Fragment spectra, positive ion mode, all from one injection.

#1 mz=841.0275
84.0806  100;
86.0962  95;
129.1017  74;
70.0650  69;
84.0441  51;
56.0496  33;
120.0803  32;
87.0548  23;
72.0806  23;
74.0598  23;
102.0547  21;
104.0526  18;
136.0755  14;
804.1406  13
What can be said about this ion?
Small ions: 136.0755 C8H10NO+, 129.1017 C6H13N2O+, 120.0803 C8H10N+, 102.0547 C4H8NO2+, 87.0548 C3H7N2O+, 86.0962 C5H12N+, 84.0806 C5H10N+, 84.0441 C4H6NO+, 74.0598 C3H8NO+, 72.0806 C4H10N+, 70.0650 C4H8N+, 56.0496 C3H6N+. No confident formula. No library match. tR 299 s.

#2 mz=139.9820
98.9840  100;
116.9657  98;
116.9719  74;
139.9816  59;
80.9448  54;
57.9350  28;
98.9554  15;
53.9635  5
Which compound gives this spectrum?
Reads as inorganic or metal-containing ion. (p = 0.80). tR 299 s.

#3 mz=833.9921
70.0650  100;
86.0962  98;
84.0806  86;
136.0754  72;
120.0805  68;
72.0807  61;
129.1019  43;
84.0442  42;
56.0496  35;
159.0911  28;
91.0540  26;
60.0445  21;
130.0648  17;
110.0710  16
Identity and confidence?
Small ions: 159.0911 C10H11N2+, 136.0754 C8H10NO+, 130.0648 C9H8N+, 129.1019 C6H13N2O+, 120.0805 C8H10N+, 110.0710 C5H8N3+, 91.0540 C7H7+, 86.0962 C5H12N+, 84.0806 C5H10N+, 84.0442 C4H6NO+, 72.0807 C4H10N+, 70.0650 C4H8N+, 60.0445 C2H6NO+, 56.0496 C3H6N+. No confident formula. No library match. tR 300 s.

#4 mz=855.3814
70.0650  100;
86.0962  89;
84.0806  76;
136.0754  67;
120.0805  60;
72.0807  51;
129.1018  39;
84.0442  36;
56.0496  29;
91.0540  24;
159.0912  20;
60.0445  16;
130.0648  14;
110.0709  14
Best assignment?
Small ions: 159.0912 C10H11N2+, 136.0754 C8H10NO+, 130.0648 C9H8N+, 129.1018 C6H13N2O+, 120.0805 C8H10N+, 110.0709 C5H8N3+, 91.0540 C7H7+, 86.0962 C5H12N+, 84.0806 C5H10N+, 84.0442 C4H6NO+, 72.0807 C4H10N+, 70.0650 C4H8N+, 60.0445 C2H6NO+, 56.0496 C3H6N+. No confident formula. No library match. tR 300 s.

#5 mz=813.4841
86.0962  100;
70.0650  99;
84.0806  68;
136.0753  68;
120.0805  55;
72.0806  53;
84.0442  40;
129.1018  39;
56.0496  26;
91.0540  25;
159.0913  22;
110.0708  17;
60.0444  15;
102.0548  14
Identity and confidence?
Small ions: 159.0913 C10H11N2+, 136.0753 C8H10NO+, 129.1018 C6H13N2O+, 120.0805 C8H10N+, 110.0708 C5H8N3+, 102.0548 C4H8NO2+, 91.0540 C7H7+, 86.0962 C5H12N+, 84.0806 C5H10N+, 84.0442 C4H6NO+, 72.0806 C4H10N+, 70.0650 C4H8N+, 60.0444 C2H6NO+, 56.0496 C3H6N+. No confident formula. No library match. tR 300 s.

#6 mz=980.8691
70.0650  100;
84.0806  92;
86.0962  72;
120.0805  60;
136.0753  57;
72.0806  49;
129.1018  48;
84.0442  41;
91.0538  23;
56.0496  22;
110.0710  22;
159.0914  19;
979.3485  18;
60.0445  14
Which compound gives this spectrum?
Small ions: 159.0914 C10H11N2+, 136.0753 C8H10NO+, 129.1018 C6H13N2O+, 120.0805 C8H10N+, 110.0710 C5H8N3+, 91.0538 C7H7+, 86.0962 C5H12N+, 84.0806 C5H10N+, 84.0442 C4H6NO+, 72.0806 C4H10N+, 70.0650 C4H8N+, 60.0445 C2H6NO+, 56.0496 C3H6N+. No confident formula. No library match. tR 302 s.

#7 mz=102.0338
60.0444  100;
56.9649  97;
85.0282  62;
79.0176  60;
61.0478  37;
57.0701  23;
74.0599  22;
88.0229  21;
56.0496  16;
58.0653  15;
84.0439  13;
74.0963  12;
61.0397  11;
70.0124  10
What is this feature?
No confident formula. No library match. tR 302 s.

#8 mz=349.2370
349.2363  100 [C21H33O4+ precursor];
121.0646  18 [C8H9O+];
109.0645  12 [C7H9O+];
97.0645  12 [C6H9O+];
95.0853  12 [C7H11+];
123.0800  11 [C8H11O+];
105.0696  10 [C8H9+];
295.2049  9 [C21H27O+ (loss of 3 H2O)];
93.0696  9 [C7H9+];
81.0696  8 [C6H9+];
313.2155  8 [C21H29O2+ (loss of 2 H2O)];
119.0852  8 [C9H11+];
269.1890  6 [C19H25O+ (loss of C2H8O3)];
121.1007  6 [C9H13+]
Best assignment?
[M+H]+ of C21H32O4; best candidate, uncertain: 20beta-dihydrocorticosterone, CC12CCC(=O)C=C1CCC1C2C(O)CC2(C)C(C(O)CO)CCC12. (p = 0.51). tR 308 s.
Structure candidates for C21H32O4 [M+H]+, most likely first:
20beta-dihydrocorticosterone, CC12CCC(=O)C=C1CCC1C2C(O)CC2(C)C(C(O)CO)CCC12 (51%)
CC12CCC3C(CCC4=CC(=O)CC(O)C43C)C1CCC2C(O)CO (5%)
none of these (44%)

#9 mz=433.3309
71.0854  100 [C5H11+];
149.0229  85 [C8H5O3+];
85.1010  73 [C6H13+];
57.0699  61 [C4H9+];
84.0441  55;
130.0493  38;
368.6576  27;
145.0604  25;
127.1475  15 [C9H19+];
433.3305  14 [C27H45O4+ precursor];
76.0391  12;
368.1600  11;
141.1633  10 [C10H21+];
76.0212  9
What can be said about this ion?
C27H45O4+; most likely C27H44O4 as [M+H]+. No structure assigned. (p = 0.85). tR 316 s.
Structure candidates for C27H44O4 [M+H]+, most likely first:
CC(C)CCCCCCCOC(=O)c1ccccc1C(=O)OCCCCCCC(C)C (14%)
2-O-decyl 1-O-nonyl benzene-1,2-dicarboxylate, CCCCCCCCCCOC(=O)c1ccccc1C(=O)OCCCCCCCCC (9%)
none of these (77%)

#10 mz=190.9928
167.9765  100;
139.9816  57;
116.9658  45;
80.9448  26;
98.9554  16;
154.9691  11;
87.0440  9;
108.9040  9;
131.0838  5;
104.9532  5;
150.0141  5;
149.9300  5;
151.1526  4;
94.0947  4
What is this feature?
Reads as inorganic or metal-containing ion. (p = 0.80). tR 317 s.

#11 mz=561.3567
561.3558  100 [C28H53N2O7S+ precursor];
126.0214  33 [C2H8NO3S+];
337.2507  26 [C16H37N2O3S+];
462.2643  19 [C26H40NO4S+ (loss of C2H13NO3)];
319.2408  18 [C16H35N2O2S+];
209.1319  13;
227.1425  10 [C16H19O+];
208.0636  7 [C7H14NO4S+];
498.2879  7 [C26H44NO6S+ (loss of C2H9NO)];
157.1008  6 [C12H13+];
107.0853  6 [C8H11+];
213.1635  5 [C16H21+];
159.1167  5 [C12H15+];
480.2784  5 [C26H42NO5S+ (loss of C2H11NO2)]
Identity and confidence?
C28H53N2O7S+; most likely C28H49NO7S as [M+NH4]+. No structure assigned. (p = 0.81). tR 319 s.
Structure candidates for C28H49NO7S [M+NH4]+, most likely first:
CCOC1CCC2(C)C(C1)CC(O)C1C2CC(O)C2(C)C(C(C)CCC(=O)NCCS(=O)(=O)O)CCC12 (in silico) (7%)
CCOC1CC2CC(O)CCC2(C)C2CC(O)C3(C)C(C(C)CCC(=O)NCCS(=O)(=O)O)CCC3C12 (in silico) (6%)
none of these (87%)

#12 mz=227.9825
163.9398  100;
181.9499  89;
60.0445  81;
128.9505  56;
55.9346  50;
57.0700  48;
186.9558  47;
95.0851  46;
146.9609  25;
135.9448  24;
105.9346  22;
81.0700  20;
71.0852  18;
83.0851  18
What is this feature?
Reads as inorganic or metal-containing ion. (p = 0.80). tR 323 s.

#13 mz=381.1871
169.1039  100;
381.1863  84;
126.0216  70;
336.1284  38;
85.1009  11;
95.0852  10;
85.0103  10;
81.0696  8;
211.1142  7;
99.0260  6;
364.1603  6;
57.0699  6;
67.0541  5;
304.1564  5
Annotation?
Best ion formula, uncertain: C18H30NaO7+. Another ion of the same compound would help confirm this. Much of the strong signal is not assigned to this ion. tR 323 s.

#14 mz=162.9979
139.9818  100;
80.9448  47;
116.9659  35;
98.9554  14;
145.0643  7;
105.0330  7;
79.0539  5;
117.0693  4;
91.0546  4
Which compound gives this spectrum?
Reads as inorganic or metal-containing ion. (p = 0.80). tR 332 s.

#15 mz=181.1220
181.1217  100 [C11H17O2+ precursor];
116.9717  65;
135.1165  33 [C10H15+ (loss of CH2O2)];
163.1113  21 [C11H15O+ (loss of H2O)];
107.0853  20 [C8H11+ (loss of C3H6O2)];
121.1008  18 [C9H13+ (loss of C2H4O2)];
139.9872  16;
93.0696  15 [C7H9+ (loss of C4H8O2)];
95.0852  15 [C7H11+ (loss of C4H6O2)];
81.0697  12 [C6H9+];
145.1011  11 [C11H13+ (loss of 2 H2O)];
123.0803  9 [C8H11O+ (loss of C3H6O)];
57.9349  9;
69.0698  8 [C5H9+]
What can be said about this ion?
[M+H]+ of C11H16O2, probably Dihydroactinidiolide, CC1(C)CCCC2(C)OC(=O)C=C12. (p = 0.85). tR 345 s.
Structure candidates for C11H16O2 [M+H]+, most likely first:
Dihydroactinidiolide, CC1(C)CCCC2(C)OC(=O)C=C12 (85%)
none of these (15%)

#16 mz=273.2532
228.1950  100 [C13H26NO2+ (loss of C2H7N)];
95.0853  24 [C7H11+];
175.1474  19;
69.0698  12 [C5H9+];
67.0542  10 [C5H7+];
119.0852  10 [C9H11+];
193.1573  8;
109.1007  8 [C8H13+];
83.0853  8 [C6H11+];
151.1477  7;
211.1690  7;
55.0544  7 [C4H7+];
113.0465  5;
63.0371  5
What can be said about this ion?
Best ion formula, uncertain: C15H33N2O2+. A better scan would help confirm this. (p = 0.68). tR 351 s.

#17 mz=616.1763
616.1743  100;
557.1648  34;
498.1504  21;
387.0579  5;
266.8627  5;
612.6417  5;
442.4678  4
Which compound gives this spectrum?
Tentative formulas, best first: C28H30N3O13+ (score 0.12, explains 66%). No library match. tR 378 s.

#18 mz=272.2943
272.2937  100 [C17H38NO+ precursor];
254.2467  27;
86.0960  18 [C5H12N+];
57.0700  6 [C4H9+];
104.1068  4 [C5H14NO+];
214.2520  4 [C14H32N+ (loss of C3H6O)];
59.0492  4 [C3H7O+];
188.1641  3;
56.0493  3 [C3H6N+];
55.0544  3 [C4H7+];
62.0234  3;
51.9166  2;
61.8975  2
Which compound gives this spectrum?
Best ion formula, uncertain: C17H38NO+. (p = 0.75). tR 383 s.

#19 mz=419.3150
71.0854  100 [C5H11+];
149.0229  68 [C8H5O3+];
85.1010  67 [C6H13+];
57.0699  53 [C4H9+];
150.0260  37;
72.0888  27;
127.1477  25 [C9H19+];
128.1510  16;
58.0733  11;
86.1044  11;
294.1757  10;
377.2598  8;
276.1672  7;
170.0091  5
Which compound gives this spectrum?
C26H43O4+; most likely C26H42O4 as [M+H]+. No structure assigned. (p = 0.95). tR 385 s.
Structure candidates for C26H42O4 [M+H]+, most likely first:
Diisononyl phthalate, CC(C)CCCCCCOC(=O)c1ccccc1C(=O)OCCCCCCC(C)C (30%)
Bis(3,5,5-trimethylhexyl) phthalate, CC(CCOC(=O)c1ccccc1C(=O)OCCC(C)CC(C)(C)C)CC(C)(C)C (5%)
bis(2,4-dimethylheptyl) benzene-1,2-dicarboxylate, CCCC(C)CC(C)COC(=O)c1ccccc1C(=O)OCC(C)CC(C)CCC (3%)
none of these (62%)

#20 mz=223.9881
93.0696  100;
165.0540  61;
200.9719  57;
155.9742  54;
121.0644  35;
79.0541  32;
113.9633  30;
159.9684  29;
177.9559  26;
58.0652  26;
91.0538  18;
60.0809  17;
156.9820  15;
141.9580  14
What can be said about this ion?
Reads as inorganic or metal-containing ion. (p = 0.80). tR 388 s.

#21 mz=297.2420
256.2627  100;
279.2308  60 [C18H31O2+ (loss of H2O)];
81.0697  30 [C6H9+];
95.0853  28 [C7H11+];
67.0542  27 [C5H7+];
71.0853  24 [C5H11+];
133.0642  19 [C9H9O+];
57.0699  16 [C4H9+];
297.2433  15 [C18H33O3+ precursor];
109.1010  12 [C8H13+];
105.0694  10 [C8H9+];
99.0806  10 [C6H11O+];
85.1009  10 [C6H13+];
102.0910  9
What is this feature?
Ion formula C18H33O3+; adduct and structure open. (p = 1.00). tR 399 s.

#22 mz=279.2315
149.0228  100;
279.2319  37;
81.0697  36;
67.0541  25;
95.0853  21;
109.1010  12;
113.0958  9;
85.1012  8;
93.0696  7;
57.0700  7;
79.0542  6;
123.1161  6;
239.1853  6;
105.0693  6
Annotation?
Ion formula C18H31O2+; adduct and structure open. tR 400 s.

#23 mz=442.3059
110.0710  100 [C5H8N3+];
442.3055  68 [C26H40N3O3+ precursor];
156.0764  34 [C6H10N3O2+];
95.0602  4;
93.0444  3
Best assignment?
Tentatively the lipid FA 20:4 amide of histidine (C26H39N3O3, [M+H]+). (p = 0.58). tR 407 s.

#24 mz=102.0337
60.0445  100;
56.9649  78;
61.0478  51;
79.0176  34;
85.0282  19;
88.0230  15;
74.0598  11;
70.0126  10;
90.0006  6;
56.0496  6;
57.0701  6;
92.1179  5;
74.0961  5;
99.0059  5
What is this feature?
No confident formula. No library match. tR 408 s.

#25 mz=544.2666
359.2566  100 [C23H35O3+];
184.0730  80 [C5H15NO4P+];
86.0962  37 [C5H12N+];
67.0541  28 [C5H7+];
93.0694  27 [C7H9+];
79.0540  26 [C6H7+];
185.0762  24;
91.0540  23 [C7H7+];
124.9995  19 [C2H6O4P+];
131.0854  18 [C10H11+];
544.2629  17 [C26H43NO9P+ precursor];
186.0775  17;
105.0695  17 [C8H9+];
81.0696  16 [C6H9+]
Annotation?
Probably LPS 20:5, C26H42NO9P, as [M+H]+. (p = 0.71). tR 414 s.

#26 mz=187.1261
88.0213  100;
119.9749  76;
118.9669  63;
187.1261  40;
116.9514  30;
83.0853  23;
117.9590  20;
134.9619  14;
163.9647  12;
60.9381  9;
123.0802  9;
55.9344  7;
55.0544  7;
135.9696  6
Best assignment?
Best ion formula, uncertain: C9H19N2S+. This spectrum alone may not be enough to confirm it. Much of the strong signal is not assigned to this ion. tR 417 s.

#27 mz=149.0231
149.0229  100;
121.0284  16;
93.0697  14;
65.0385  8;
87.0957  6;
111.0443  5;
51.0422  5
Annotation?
Ion formula C8H5O3+; adduct and structure open. tR 418 s.

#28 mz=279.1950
149.0229  100;
163.1110  36 [C11H15O+];
71.0854  34 [C5H11+];
99.0802  30 [C6H11O+];
95.0852  20 [C7H11+];
151.1113  18 [C10H15O+];
81.0697  16 [C6H9+];
177.1271  13 [C12H17O+];
57.0699  12 [C4H9+];
79.0541  12 [C6H7+];
67.0541  12 [C5H7+];
261.1842  11 [C17H25O2+ (loss of H2O)];
58.0652  10;
119.0850  7 [C9H11+]
Annotation?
Ion formula C17H27O3+; adduct and structure open. (p = 0.99). tR 418 s.

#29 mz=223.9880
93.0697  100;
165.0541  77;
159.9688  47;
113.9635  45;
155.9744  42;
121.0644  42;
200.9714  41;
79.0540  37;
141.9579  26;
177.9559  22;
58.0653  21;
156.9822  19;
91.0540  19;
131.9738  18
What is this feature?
Reads as inorganic or metal-containing ion. (p = 0.80). tR 421 s.

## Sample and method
Source: Mus musculus
Instrument: Q Exactive
Study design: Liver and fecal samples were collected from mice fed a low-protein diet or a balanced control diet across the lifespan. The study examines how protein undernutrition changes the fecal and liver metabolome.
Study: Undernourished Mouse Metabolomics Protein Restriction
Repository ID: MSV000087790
